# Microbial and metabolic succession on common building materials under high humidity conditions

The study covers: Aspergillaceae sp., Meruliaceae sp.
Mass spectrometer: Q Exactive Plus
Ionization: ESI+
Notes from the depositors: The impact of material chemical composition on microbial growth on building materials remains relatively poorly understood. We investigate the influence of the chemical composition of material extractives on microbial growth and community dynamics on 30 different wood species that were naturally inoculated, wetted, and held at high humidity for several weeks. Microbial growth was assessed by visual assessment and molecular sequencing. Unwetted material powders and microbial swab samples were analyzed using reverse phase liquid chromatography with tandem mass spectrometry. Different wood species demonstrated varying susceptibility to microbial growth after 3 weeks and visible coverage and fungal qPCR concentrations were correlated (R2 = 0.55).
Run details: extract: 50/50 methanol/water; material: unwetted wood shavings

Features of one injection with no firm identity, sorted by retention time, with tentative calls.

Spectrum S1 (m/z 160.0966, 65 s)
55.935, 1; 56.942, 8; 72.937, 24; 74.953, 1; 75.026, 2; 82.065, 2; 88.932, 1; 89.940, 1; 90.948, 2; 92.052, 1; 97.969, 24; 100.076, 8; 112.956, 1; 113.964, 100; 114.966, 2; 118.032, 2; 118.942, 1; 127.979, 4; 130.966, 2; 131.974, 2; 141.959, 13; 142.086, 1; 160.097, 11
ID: The ion is C7H14NO3+. This scan alone may not settle the call. Much of the strong signal is not assigned to this ion.

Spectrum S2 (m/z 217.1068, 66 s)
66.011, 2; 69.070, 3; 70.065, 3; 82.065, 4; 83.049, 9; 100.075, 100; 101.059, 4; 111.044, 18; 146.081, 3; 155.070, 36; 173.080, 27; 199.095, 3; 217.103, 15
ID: The ion is C10H17O5+. This scan alone may not settle the call.

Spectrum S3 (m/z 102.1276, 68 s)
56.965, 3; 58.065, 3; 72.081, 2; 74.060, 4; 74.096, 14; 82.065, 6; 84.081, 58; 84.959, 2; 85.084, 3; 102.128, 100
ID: Ion C6H16N+, likely [M+H]+ of C6H15N; structure open.

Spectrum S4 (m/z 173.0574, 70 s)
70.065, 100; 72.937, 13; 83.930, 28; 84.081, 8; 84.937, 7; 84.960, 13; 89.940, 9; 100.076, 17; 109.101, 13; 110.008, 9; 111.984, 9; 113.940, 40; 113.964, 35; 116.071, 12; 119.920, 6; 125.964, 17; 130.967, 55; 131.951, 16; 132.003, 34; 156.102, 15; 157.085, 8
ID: Fragments with one fitting formula: 84.081 C5H10N+, 70.065 C4H8N+. Possible markers: 70.065 (proline immonium). Formula: undetermined. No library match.

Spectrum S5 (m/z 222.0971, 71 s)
68.049, 1; 69.033, 5 C4H5O+; 80.049, 2; 81.033, 21 C5H5O+; 83.049, 1; 84.044, 2; 88.075, 1; 91.039, 2; 95.049, 2; 97.028, 2; 98.060, 2; 110.060, 2; 111.044, 2; 111.968, 2; 115.039, 6 C5H7O3+; 123.044, 14 C7H7O2+; 130.050, 9 C5H8NO3+; 134.044, 1; 140.070, 10 C7H10NO2+; 140.962, 2; 141.054, 16 C7H9O3+; 142.049, 2; 144.065, 3 C6H10NO3+; 145.936, 1; 149.023, 69; 158.081, 15 C7H12NO3+; 159.065, 9 C7H11O4+; 160.060, 2; 166.051, 1; 168.065, 2; 176.092, 60 C7H14NO4+; 177.054, 5; 177.094, 2; 186.076, 7 C8H12NO4+; 204.086, 22 C8H14NO5+; 222.097, 100 C8H16NO6+ (precursor)
ID: Ion C8H16NO6+, likely [M+H]+ of C8H15NO6; structure open.
Possible structures for C8H15NO6 [M+H]+ (probability): O=C(O)C1CC(O)C(O)C(C(O)CO)N1 0.18; CC(NC(CCC(=O)O)C(=O)O)C(O)O (in silico) 0.03; something else 0.79

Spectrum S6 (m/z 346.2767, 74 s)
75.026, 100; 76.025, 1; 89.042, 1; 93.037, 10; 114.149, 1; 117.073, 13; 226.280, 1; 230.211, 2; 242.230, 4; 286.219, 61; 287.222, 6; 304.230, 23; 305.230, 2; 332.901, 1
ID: Losses from the precursor: C3H6 to 304.230. Tentative formulas, best first: C19H40NO2S+ (75% of fragment height). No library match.

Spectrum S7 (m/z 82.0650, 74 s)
55.054, 3 C4H7+; 62.024, 2; 65.039, 2 C5H5+; 67.042, 19; 71.029, 5; 80.049, 7; 82.065, 100 C5H8N+ (precursor)
ID: The ion is C5H8N+. This scan alone may not settle the call.

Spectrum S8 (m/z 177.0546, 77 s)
55.935, 7; 69.033, 7 C4H5O+; 70.065, 4; 70.958, 8; 71.049, 4; 72.044, 4; 72.937, 4; 81.033, 21 C5H5O+; 85.028, 7 C4H5O2+; 87.044, 7; 88.968, 4; 89.940, 6; 96.961, 10; 98.060, 4; 107.950, 5; 112.076, 6; 113.963, 9; 114.055, 10; 114.971, 2; 116.071, 4; 117.934, 14; 118.032, 4; 118.050, 5; 128.951, 46; 130.086, 8; 130.097, 3; 132.065, 12; 135.945, 10; 140.071, 8; 141.958, 4; 149.023, 100 C8H5O3+; 150.026, 6; 158.081, 7; 158.961, 4; 159.077, 4; 159.946, 2
ID: Likely Monoethyl phthalate, CCOC(=O)c1ccccc1C(=O)O or a close isomer (C10H10O4, [M+H-H2O]+).
Possible structures for C10H10O4 [M+H-H2O]+ (probability): Monoethyl phthalate, CCOC(=O)c1ccccc1C(=O)O 0.49; something else 0.51

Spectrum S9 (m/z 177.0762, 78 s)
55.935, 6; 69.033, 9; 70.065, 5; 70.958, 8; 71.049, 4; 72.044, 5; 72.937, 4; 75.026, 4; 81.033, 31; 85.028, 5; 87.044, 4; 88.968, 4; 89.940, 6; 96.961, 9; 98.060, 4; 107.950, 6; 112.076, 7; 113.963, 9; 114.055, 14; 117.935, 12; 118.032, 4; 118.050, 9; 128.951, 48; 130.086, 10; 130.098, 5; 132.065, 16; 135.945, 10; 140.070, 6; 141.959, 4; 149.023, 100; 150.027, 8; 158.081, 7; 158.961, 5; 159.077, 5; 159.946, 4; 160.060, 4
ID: Tentative composition C7H13O5+. Much of the strong signal is not assigned to this ion.

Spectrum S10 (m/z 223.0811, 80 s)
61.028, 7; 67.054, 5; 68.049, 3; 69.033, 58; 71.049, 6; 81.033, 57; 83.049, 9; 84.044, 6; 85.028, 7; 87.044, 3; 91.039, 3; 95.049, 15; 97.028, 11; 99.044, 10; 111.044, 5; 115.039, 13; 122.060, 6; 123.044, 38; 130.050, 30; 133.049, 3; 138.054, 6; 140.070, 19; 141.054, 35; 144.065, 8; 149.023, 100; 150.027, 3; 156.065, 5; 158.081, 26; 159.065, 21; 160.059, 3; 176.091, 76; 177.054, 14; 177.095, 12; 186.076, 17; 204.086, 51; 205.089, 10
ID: Ion C8H15O7+, likely [M+H]+ of C8H14O7; structure open.

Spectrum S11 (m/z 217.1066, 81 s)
55.054, 2; 67.054, 2; 69.034, 2; 69.070, 10 C5H9+; 70.065, 5; 71.068, 3; 72.081, 10; 83.049, 21 C5H7O+; 84.045, 2; 85.028, 3; 85.064, 2; 87.894, 2; 100.075, 9; 101.060, 9 C5H9O2+; 111.044, 55 C6H7O2+; 111.117, 5 C8H15+; 126.091, 5; 127.039, 3; 129.055, 4 C6H9O3+; 138.091, 2; 144.065, 13; 154.086, 13; 155.070, 98 C8H11O3+; 156.073, 8; 172.096, 20; 173.081, 100 C8H13O4+; 182.082, 3; 199.022, 3; 199.072, 5; 199.097, 8 C10H15O4+; 200.091, 4; 217.105, 88 C10H17O5+ (precursor)
ID: [M+H]+ of C10H16O5; a weak lead is Lactone G (AA-DEG), O=C1CCCCC(=O)OCCOCCO1 or something close to it.
Possible structures (probability): Lactone G (AA-DEG), O=C1CCCCC(=O)OCCOCCO1 as [M+H]+ 0.32; bis(2-hydroxyethyl) hexanedioate, O=C(CCCCC(=O)OCCO)OCCO as [M+H-H2O]+ 0.07; 6-[2-(2-hydroxyethoxy)ethoxy]-6-oxohexanoic acid, O=C(O)CCCCC(=O)OCCOCCO as [M+H-H2O]+ 0.06; something else 0.55

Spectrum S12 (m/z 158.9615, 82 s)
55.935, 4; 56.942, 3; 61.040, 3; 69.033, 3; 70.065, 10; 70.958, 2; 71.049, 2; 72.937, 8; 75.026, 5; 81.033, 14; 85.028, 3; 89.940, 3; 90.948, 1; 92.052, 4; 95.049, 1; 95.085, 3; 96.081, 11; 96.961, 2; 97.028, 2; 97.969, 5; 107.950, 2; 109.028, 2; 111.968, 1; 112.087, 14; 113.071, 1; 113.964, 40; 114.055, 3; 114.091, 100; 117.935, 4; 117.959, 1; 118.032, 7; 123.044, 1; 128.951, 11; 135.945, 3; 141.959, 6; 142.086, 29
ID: Reads as inorganic or metal-containing ion. This scan alone may not settle the call.

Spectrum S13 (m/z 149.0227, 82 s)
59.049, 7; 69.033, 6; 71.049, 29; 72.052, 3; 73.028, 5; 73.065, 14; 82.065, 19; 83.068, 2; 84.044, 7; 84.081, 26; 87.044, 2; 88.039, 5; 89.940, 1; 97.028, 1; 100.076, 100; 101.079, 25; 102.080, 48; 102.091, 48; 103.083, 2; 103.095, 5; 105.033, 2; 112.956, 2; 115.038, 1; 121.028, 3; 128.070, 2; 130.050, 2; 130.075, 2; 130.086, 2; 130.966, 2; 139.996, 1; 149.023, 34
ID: Fragments with one fitting formula: 84.044 C4H6NO+, 82.065 C5H8N+, 73.028 C3H5O2+, 71.049 C4H7O+, 69.033 C4H5O+. Formula: undetermined. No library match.

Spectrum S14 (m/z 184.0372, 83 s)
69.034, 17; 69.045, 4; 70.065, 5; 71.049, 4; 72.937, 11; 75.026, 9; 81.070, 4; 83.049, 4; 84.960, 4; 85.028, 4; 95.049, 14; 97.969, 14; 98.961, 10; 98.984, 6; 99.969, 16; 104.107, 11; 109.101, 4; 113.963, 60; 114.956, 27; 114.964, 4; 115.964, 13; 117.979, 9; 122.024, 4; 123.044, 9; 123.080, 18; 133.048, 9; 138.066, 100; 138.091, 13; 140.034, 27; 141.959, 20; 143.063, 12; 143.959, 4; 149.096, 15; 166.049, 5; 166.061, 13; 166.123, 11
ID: Fragments with one fitting formula: 123.044 C7H7O2+, 69.034 C4H5O+. Formula: undetermined. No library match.

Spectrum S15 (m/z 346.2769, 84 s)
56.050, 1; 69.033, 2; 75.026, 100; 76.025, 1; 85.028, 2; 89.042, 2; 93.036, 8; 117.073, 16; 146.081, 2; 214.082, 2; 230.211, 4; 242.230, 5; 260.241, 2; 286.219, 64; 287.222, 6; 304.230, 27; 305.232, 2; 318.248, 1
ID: Losses from the precursor: C3H6 to 304.230. Tentative formulas, best first: C19H40NO2S+ (78% of fragment height). If right, neutral C19H39NO2S, [M+H]+. If C19H40NO2S+: fragments: 304.230 C16H34NO2S+, 286.219 C16H32NOS+, 117.073 C6H13S+, 93.036 C3H9OS+, 75.026 C3H7S+. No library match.

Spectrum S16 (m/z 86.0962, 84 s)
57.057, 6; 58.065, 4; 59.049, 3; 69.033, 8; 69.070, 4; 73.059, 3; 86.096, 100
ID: The ion is C5H12N+. Possibly formed in the source.
